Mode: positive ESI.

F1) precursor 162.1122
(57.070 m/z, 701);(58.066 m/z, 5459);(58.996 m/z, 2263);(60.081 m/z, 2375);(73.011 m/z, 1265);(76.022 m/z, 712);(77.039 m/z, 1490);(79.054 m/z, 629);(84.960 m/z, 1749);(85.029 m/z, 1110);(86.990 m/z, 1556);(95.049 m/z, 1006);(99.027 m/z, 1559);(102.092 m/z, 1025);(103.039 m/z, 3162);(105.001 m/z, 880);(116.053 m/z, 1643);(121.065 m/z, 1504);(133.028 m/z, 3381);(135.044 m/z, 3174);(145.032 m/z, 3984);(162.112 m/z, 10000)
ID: The ion is C7H16NO3+. The spectrum may be mixed. Elutes at 1.4 min. CE 40.

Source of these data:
Species: Homo sapiens
Instrument: Thermo Orbitrap Exploris 120
Run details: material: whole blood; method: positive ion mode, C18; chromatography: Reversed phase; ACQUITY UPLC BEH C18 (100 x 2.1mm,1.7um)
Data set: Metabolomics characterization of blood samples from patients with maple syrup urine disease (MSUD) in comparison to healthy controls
